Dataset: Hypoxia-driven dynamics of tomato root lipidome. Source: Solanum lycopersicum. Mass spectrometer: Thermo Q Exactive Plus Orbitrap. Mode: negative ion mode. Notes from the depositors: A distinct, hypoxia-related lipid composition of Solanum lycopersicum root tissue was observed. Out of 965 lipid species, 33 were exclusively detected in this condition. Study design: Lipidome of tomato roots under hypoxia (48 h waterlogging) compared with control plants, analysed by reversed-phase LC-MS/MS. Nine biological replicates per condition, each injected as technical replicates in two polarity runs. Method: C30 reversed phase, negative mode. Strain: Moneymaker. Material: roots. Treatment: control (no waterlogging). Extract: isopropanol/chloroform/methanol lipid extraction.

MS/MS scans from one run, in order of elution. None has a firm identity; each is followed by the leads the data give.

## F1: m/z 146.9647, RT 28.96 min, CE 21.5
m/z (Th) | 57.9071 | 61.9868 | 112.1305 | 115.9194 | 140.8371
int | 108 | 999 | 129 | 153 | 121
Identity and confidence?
Reads as inorganic or metal-containing ion.

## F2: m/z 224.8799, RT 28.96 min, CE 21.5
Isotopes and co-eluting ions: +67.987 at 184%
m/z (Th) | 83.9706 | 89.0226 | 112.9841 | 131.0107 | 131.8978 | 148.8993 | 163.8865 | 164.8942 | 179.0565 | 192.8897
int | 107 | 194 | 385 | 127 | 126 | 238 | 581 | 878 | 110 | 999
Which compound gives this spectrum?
Reads as inorganic or metal-containing ion.

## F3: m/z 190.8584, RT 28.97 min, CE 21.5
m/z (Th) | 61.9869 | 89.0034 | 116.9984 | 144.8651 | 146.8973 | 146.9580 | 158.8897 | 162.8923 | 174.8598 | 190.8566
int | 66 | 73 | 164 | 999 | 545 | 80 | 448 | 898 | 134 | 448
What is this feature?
Reads as inorganic or metal-containing ion. The spectrum may be mixed.

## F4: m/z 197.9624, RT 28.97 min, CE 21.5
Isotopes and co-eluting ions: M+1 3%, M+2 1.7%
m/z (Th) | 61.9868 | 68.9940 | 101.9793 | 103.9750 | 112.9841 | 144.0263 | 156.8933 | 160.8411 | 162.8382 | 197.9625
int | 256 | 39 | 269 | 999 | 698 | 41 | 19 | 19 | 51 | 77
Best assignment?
Reads as inorganic or metal-containing ion.

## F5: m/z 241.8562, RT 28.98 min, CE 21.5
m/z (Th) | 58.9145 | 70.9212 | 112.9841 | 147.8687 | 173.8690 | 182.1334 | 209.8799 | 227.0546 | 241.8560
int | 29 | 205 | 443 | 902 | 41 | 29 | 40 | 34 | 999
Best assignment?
Reads as inorganic or metal-containing ion. This scan alone may not settle the call.

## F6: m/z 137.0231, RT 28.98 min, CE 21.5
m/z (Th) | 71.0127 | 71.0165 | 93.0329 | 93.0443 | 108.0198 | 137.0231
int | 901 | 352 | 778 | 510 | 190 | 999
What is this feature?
Losses from the precursor: CO2 to 93.0329. No formula scored well. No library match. The spectrum may be mixed.

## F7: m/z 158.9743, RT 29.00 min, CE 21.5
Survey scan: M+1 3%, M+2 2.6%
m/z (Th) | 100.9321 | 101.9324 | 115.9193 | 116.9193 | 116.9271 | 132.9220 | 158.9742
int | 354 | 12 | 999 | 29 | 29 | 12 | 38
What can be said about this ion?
Reads as inorganic or metal-containing ion.

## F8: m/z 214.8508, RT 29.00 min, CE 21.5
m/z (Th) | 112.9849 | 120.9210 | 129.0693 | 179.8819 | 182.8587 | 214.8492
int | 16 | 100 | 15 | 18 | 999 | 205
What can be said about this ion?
Reads as inorganic or metal-containing ion. This scan alone may not settle the call. The spectrum may be mixed.
